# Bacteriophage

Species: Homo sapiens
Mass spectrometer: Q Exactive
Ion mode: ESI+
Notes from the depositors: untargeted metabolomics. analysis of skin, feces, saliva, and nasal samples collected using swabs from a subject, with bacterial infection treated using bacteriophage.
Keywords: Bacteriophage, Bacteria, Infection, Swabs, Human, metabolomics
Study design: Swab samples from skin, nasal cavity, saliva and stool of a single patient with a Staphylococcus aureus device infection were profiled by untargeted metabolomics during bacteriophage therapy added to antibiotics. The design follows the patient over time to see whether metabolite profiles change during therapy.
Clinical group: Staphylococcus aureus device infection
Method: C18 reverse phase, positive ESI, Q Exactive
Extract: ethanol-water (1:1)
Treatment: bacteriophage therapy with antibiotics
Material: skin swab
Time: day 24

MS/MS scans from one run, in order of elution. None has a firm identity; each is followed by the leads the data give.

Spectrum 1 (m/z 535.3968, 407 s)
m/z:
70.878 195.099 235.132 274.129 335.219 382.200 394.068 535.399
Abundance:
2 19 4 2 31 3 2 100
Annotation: C30H56NaO6+; most likely C30H56O6 as [M+Na]+. No structure assigned.
Peak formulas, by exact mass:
- 195.099 C9H16NaO3+
- 335.219 C18H32NaO4+
- 535.399 C30H56NaO6+ (precursor)

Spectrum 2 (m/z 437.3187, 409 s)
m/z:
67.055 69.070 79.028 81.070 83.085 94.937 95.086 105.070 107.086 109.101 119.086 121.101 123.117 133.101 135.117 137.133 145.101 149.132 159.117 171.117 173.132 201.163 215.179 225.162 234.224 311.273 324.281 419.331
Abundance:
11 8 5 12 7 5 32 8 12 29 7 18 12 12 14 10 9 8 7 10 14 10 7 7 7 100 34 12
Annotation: By mass alone: 173.132 C13H17+, 171.117 C13H15+, 159.117 C12H15+, 149.132 C11H17+, 145.101 C11H13+, 137.133 C10H17+, 135.117 C10H15+, 133.101 C10H13+, 123.117 C9H15+, 121.101 C9H13+, 119.086 C9H11+, 109.101 C8H13+, 107.086 C8H11+, 105.070 C8H9+, 95.086 C7H11+, 83.085 C6H11+, 81.070 C6H9+, 69.070 C5H9+, 67.055 C5H7+. Ranked ion formulas (unconfirmed): C33H41+ (score 0.10, explains 92%). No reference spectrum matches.

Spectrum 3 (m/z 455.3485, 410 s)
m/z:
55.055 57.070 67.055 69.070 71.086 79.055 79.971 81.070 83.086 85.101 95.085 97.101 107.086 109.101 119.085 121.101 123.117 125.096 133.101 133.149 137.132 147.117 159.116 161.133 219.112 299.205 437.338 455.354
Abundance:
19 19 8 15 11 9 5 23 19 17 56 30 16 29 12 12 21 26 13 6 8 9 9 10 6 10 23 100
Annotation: Losses from the precursor: H2O to 437.338. Ranked ion formulas (unconfirmed): C25H47N2O5+ (score 0.89, explains 88%). If right, neutral C25H46N2O5, [M+H]+. If C25H47N2O5+: fragment formulas: 437.338 C25H45N2O4+, 219.112 C12H15N2O2+, 161.133 C12H17+, 159.116 C12H15+, 147.117 C11H15+, 137.132 C10H17+, 133.101 C10H13+, 125.096 C8H13O+, 123.117 C9H15+, 121.101 C9H13+, 119.085 C9H11+, 109.101 C8H13+, 107.086 C8H11+, 97.101 C7H13+, 95.085 C7H11+, 85.101 C6H13+, 83.086 C6H11+, 81.070 C6H9+, 79.055 C6H7+, 71.086 C5H11+, 69.070 C5H9+, 67.055 C5H7+, 57.070 C4H9+, 55.055 C4H7+. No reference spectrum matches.

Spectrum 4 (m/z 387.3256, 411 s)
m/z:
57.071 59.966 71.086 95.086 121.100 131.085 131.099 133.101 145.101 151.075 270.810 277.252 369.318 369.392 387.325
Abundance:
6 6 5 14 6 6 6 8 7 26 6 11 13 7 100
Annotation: Ion formula probably C26H43O2+.
Peak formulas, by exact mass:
- 57.071 C4H9+
- 71.086 C5H11+
- 95.086 C7H11+
- 121.100 C9H13+
- 131.085 C10H11+
- 133.101 C10H13+
- 145.101 C11H13+
- 151.075 C9H11O2+
- 277.252 C19H33O+
- 387.325 C26H43O2+ (precursor)
Candidates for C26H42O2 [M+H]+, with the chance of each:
- 1-Phenyl-1,3-eicosanedione, CCCCCCCCCCCCCCCCCC(=O)CC(=O)c1ccccc1: 34%
- CC(CCC1(O)CC1)C1CCC2C3CC=C4CC(O)CCC4(C)C3CCC12C: 10%
- CC(C)CC1OC1CC1CCC2C3CC=C4CC(O)CCC4(C)C3CCC12C: 3%
- none of these: 53%

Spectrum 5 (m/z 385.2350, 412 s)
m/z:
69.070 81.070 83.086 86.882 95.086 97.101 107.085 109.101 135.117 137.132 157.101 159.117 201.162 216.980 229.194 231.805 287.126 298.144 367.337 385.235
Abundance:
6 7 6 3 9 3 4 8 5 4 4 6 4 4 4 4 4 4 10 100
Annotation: C22H34NaO4+; most likely C22H34O4 as [M+Na]+. No structure assigned. This scan alone may not settle the call.
Peak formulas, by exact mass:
- 69.070 C5H9+
- 81.070 C6H9+
- 83.086 C6H11+
- 95.086 C7H11+
- 97.101 C7H13+
- 107.085 C8H11+
- 109.101 C8H13+
- 135.117 C10H15+
- 137.132 C10H17+
- 157.101 C12H13+
- 159.117 C12H15+
- 287.126 C15H20NaO4+
- 385.235 C22H34NaO4+ (precursor)
Candidates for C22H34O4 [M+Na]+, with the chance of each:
- Diheptyl phthalate, CCCCCCCOC(=O)c1ccccc1C(=O)OCCCCCCC: 9%
- diheptyl benzene-1,4-dicarboxylate, CCCCCCCOC(=O)c1ccc(C(=O)OCCCCCCC)cc1: 6%
- Diisoheptyl phthalate, CC(C)CCCCOC(=O)c1ccccc1C(=O)OCCCCC(C)C: 4%
- none of these: 81%

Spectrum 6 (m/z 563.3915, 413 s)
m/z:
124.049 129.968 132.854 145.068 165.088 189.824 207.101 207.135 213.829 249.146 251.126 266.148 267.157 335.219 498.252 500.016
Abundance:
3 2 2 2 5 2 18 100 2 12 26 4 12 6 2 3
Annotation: No formula scored well. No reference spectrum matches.

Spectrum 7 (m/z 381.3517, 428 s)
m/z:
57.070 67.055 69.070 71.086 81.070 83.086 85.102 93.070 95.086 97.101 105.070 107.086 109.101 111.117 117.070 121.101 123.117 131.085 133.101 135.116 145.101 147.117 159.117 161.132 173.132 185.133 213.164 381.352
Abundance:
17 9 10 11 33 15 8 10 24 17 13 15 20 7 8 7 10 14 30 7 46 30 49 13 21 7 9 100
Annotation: C28H45+; most likely C28H48O2 as [M+H-2H2O]+. No structure assigned.
Peak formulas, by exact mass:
- 57.070 C4H9+
- 67.055 C5H7+
- 69.070 C5H9+
- 71.086 C5H11+
- 81.070 C6H9+
- 83.086 C6H11+
- 85.102 C6H13+
- 93.070 C7H9+
- 95.086 C7H11+
- 97.101 C7H13+
- 105.070 C8H9+
- 107.086 C8H11+
- 109.101 C8H13+
- 111.117 C8H15+
- 117.070 C9H9+
- 121.101 C9H13+
- 123.117 C9H15+
- 131.085 C10H11+
- 133.101 C10H13+
- 135.116 C10H15+
- 145.101 C11H13+
- 147.117 C11H15+
- 159.117 C12H15+
- 161.132 C12H17+
- 173.132 C13H17+
- 185.133 C14H17+
- 213.164 C16H21+
- 381.352 C28H45+ (precursor)

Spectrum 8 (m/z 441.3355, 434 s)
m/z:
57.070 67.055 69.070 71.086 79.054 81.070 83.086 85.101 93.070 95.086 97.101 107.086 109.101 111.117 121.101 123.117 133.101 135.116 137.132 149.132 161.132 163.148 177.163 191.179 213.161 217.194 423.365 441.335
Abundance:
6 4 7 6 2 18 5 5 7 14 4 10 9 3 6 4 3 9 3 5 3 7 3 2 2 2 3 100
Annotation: Ion formula probably C29H45O3+. This scan alone may not settle the call.
Peak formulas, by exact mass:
- 57.070 C4H9+
- 67.055 C5H7+
- 69.070 C5H9+
- 71.086 C5H11+
- 79.054 C6H7+
- 81.070 C6H9+
- 83.086 C6H11+
- 85.101 C6H13+
- 93.070 C7H9+
- 95.086 C7H11+
- 97.101 C7H13+
- 107.086 C8H11+
- 109.101 C8H13+
- 111.117 C8H15+
- 121.101 C9H13+
- 123.117 C9H15+
- 133.101 C10H13+
- 135.116 C10H15+
- 137.132 C10H17+
- 149.132 C11H17+
- 161.132 C12H17+
- 163.148 C12H19+
- 177.163 C13H21+
- 191.179 C14H23+
- 441.335 C29H45O3+ (precursor)

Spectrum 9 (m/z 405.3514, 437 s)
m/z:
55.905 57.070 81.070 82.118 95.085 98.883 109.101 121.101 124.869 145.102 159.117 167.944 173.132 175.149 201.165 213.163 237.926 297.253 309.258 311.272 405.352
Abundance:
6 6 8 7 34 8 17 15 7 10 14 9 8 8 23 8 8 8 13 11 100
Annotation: Ion formula probably C30H45+.
Peak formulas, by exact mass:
- 57.070 C4H9+
- 81.070 C6H9+
- 95.085 C7H11+
- 109.101 C8H13+
- 121.101 C9H13+
- 145.102 C11H13+
- 159.117 C12H15+
- 173.132 C13H17+
- 175.149 C13H19+
- 201.165 C15H21+
- 213.163 C16H21+
- 309.258 C23H33+
- 311.272 C23H35+
- 405.352 C30H45+ (precursor)

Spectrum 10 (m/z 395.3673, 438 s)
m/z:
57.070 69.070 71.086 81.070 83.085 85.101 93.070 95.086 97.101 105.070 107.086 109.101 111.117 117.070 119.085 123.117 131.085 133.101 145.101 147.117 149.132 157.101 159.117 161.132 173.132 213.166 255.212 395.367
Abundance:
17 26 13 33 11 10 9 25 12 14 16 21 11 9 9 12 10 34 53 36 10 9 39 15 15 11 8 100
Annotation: C29H47+; most likely C29H50O2 as [M+H-2H2O]+. No structure assigned.
Peak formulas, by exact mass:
- 57.070 C4H9+
- 69.070 C5H9+
- 71.086 C5H11+
- 81.070 C6H9+
- 83.085 C6H11+
- 85.101 C6H13+
- 93.070 C7H9+
- 95.086 C7H11+
- 97.101 C7H13+
- 105.070 C8H9+
- 107.086 C8H11+
- 109.101 C8H13+
- 111.117 C8H15+
- 117.070 C9H9+
- 119.085 C9H11+
- 123.117 C9H15+
- 131.085 C10H11+
- 133.101 C10H13+
- 145.101 C11H13+
- 147.117 C11H15+
- 149.132 C11H17+
- 157.101 C12H13+
- 159.117 C12H15+
- 161.132 C12H17+
- 173.132 C13H17+
- 395.367 C29H47+ (precursor)

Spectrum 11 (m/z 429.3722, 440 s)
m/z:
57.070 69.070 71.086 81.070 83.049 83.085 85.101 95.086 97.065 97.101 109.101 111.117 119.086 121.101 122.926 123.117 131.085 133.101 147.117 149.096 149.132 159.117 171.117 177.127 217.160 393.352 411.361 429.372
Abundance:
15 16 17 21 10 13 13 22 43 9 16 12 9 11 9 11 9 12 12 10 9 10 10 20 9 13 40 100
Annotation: Tentatively 6alpha-hydroxystigmast-4-en-3-one, CCC(CCC(C)C1CCC2C3CC(O)C4=CC(=O)CCC4(C)C3CCC12C)C(C)C or a related isomer (C29H48O2, [M+H]+). Likely class: Steroids and steroid derivatives.
Peak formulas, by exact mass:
- 57.070 C4H9+
- 69.070 C5H9+
- 71.086 C5H11+
- 81.070 C6H9+
- 83.049 C5H7O+
- 83.085 C6H11+
- 85.101 C6H13+
- 95.086 C7H11+
- 97.065 C6H9O+
- 97.101 C7H13+
- 109.101 C8H13+
- 111.117 C8H15+
- 119.086 C9H11+
- 121.101 C9H13+
- 123.117 C9H15+
- 131.085 C10H11+
- 133.101 C10H13+
- 147.117 C11H15+
- 149.096 C10H13O+
- 149.132 C11H17+
- 159.117 C12H15+
- 171.117 C13H15+
- 177.127 C12H17O+
- 217.160 C15H21O+
- 393.352 C29H45+
- 411.361 C29H47O+
- 429.372 C29H49O2+ (precursor)
Candidates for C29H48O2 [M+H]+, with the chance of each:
- 6alpha-hydroxystigmast-4-en-3-one, CCC(CCC(C)C1CCC2C3CC(O)C4=CC(=O)CCC4(C)C3CCC12C)C(C)C: 42%
- 7b-hydroxystigmast-4-en-3-one, CCC(CCC(C)C1CCC2C3C(O)CC4=CC(=O)CCC4(C)C3CCC12C)C(C)C: 4%
- none of these: 54%

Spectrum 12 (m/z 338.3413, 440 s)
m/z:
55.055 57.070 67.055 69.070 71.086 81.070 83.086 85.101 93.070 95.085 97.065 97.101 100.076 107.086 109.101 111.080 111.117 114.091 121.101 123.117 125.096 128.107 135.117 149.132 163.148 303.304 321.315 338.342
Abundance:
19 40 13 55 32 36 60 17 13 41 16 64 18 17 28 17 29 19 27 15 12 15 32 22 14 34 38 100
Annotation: C22H44NO+; most likely C22H43NO as [M+H]+. No structure assigned. Likely class: Fatty Acyls.
Peak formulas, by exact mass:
- 55.055 C4H7+
- 57.070 C4H9+
- 67.055 C5H7+
- 69.070 C5H9+
- 71.086 C5H11+
- 81.070 C6H9+
- 83.086 C6H11+
- 85.101 C6H13+
- 93.070 C7H9+
- 95.085 C7H11+
- 97.065 C6H9O+
- 97.101 C7H13+
- 100.076 C5H10NO+
- 107.086 C8H11+
- 109.101 C8H13+
- 111.080 C7H11O+
- 111.117 C8H15+
- 114.091 C6H12NO+
- 121.101 C9H13+
- 123.117 C9H15+
- 125.096 C8H13O+
- 128.107 C7H14NO+
- 135.117 C10H15+
- 149.132 C11H17+
- 163.148 C12H19+
- 303.304 C22H39+
- 321.315 C22H41O+
- 338.342 C22H44NO+ (precursor)

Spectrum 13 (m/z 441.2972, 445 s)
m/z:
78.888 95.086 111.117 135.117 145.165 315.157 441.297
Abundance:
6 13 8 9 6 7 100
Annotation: Tentatively Diisononyl phthalate, CC(C)CCCCCCOC(=O)c1ccccc1C(=O)OCCCCCCC(C)C or a related isomer (C26H42O4, [M+Na]+).
Peak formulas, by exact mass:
- 95.086 C7H11+
- 111.117 C8H15+
- 135.117 C10H15+
- 315.157 C17H24NaO4+
- 441.297 C26H42NaO4+ (precursor)
Candidates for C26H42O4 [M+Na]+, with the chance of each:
- Diisononyl phthalate, CC(C)CCCCCCOC(=O)c1ccccc1C(=O)OCCCCCCC(C)C: 61%
- none of these: 39%

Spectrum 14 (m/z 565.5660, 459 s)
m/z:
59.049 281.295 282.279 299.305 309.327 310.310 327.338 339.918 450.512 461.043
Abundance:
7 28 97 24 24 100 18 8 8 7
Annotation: [M+H]+ of C36H72N2O2; probably N-[2-(hexadecanoylamino)ethyl]octadecanamide, CCCCCCCCCCCCCCCCCC(=O)NCCNC(=O)CCCCCCCCCCCCCCC or a near isomer.
Peak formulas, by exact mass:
- 59.049 C3H7O+
- 281.295 C18H37N2+
- 282.279 C18H36NO+
- 299.305 C18H39N2O+
- 309.327 C20H41N2+
- 310.310 C20H40NO+
- 327.338 C20H43N2O+
Candidates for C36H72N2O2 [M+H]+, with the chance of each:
- N-[2-(hexadecanoylamino)ethyl]octadecanamide, CCCCCCCCCCCCCCCCCC(=O)NCCNC(=O)CCCCCCCCCCCCCCC: 73%
- none of these: 27%

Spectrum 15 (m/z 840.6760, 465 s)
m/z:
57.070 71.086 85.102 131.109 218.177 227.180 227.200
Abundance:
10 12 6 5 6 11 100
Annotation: [M+NH4]+ of C45H90O12; probably CCCCCCCCCCCCCOCCOCCOCCOCCOCCOCCOCCOCCOCCOCCOC(=O)CCCCCCCCCCC or a near isomer.
Peak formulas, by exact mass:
- 57.070 C4H9+
- 71.086 C5H11+
- 85.102 C6H13+
- 227.180 C17H23+
- 227.200 C14H27O2+
Candidates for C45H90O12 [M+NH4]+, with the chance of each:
- CCCCCCCCCCCCCOCCOCCOCCOCCOCCOCCOCCOCCOCCOCCOC(=O)CCCCCCCCCCC: 70%
- none of these: 30%

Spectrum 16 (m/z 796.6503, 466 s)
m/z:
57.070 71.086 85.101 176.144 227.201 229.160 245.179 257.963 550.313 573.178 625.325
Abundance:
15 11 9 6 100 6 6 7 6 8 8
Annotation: [M+NH4]+ of C43H86O11; probably CCCCCCCCCCCCCOCCOCCOCCOCCOCCOCCOCCOCCOCCOC(=O)CCCCCCCCCCC or a near isomer.
Peak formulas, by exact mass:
- 57.070 C4H9+
- 71.086 C5H11+
- 85.101 C6H13+
- 176.144 C12H18N+
- 227.201 C14H27O2+
Candidates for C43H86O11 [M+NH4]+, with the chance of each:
- CCCCCCCCCCCCCOCCOCCOCCOCCOCCOCCOCCOCCOCCOC(=O)CCCCCCCCCCC: 73%
- none of these: 27%

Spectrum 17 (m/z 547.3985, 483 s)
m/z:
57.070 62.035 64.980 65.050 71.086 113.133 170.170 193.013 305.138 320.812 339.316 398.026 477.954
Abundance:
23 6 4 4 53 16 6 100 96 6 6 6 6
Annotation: C33H55O6+; most likely C33H54O6 as [M+H]+. No structure assigned.
Peak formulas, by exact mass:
- 57.070 C4H9+
- 71.086 C5H11+
- 113.133 C8H17+
- 193.013 C9H5O5+
- 305.138 C17H21O5+
Candidates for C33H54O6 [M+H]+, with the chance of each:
- Tris(2-ethylhexyl)trimellitate, CCCCC(CC)COC(=O)c1ccc(C(=O)OCC(CC)CCCC)c(C(=O)OCC(CC)CCCC)c1: 30%
- tris(6-methylheptyl) benzene-1,2,4-tricarboxylate, CC(C)CCCCCOC(=O)c1ccc(C(=O)OCCCCCC(C)C)c(C(=O)OCCCCCC(C)C)c1: 12%
- trioctyl benzene-1,2,4-tricarboxylate, CCCCCCCCOC(=O)c1ccc(C(=O)OCCCCCCCC)c(C(=O)OCCCCCCCC)c1: 11%
- tris(2-ethylhexyl) benzene-1,2,3-tricarboxylate, CCCCC(CC)COC(=O)c1cccc(C(=O)OCC(CC)CCCC)c1C(=O)OCC(CC)CCCC: 4%
- tris(6-methylheptyl) benzene-1,2,3-tricarboxylate, CC(C)CCCCCOC(=O)c1cccc(C(=O)OCCCCCC(C)C)c1C(=O)OCCCCCC(C)C: 4%
- none of these: 39%

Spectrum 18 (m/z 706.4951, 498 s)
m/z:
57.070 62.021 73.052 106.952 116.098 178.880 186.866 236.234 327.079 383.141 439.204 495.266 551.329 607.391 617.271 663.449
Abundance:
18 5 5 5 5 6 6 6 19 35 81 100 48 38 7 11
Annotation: By mass alone: 57.070 C4H9+. Ranked ion formulas (unconfirmed): C44H69NO4P+ (score 0.27, explains 71%). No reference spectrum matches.

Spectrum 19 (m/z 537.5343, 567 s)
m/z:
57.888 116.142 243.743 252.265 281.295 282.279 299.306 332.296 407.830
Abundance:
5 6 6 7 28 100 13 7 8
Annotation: [M+H]+ of C34H68N2O2; probably N-[2-(hexadecanoylamino)ethyl]hexadecanamide, CCCCCCCCCCCCCCCC(=O)NCCNC(=O)CCCCCCCCCCCCCCC or a near isomer.
Peak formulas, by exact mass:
- 281.295 C18H37N2+
- 282.279 C18H36NO+
- 299.306 C18H39N2O+
Candidates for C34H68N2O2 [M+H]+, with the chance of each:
- N-[2-(hexadecanoylamino)ethyl]hexadecanamide, CCCCCCCCCCCCCCCC(=O)NCCNC(=O)CCCCCCCCCCCCCCC: 71%
- 2-hexyl-N-[2-(2-hexyldecanoylamino)ethyl]decanamide, CCCCCCCCC(CCCCCC)C(=O)NCCNC(=O)C(CCCCCC)CCCCCCCC: 4%
- none of these: 25%
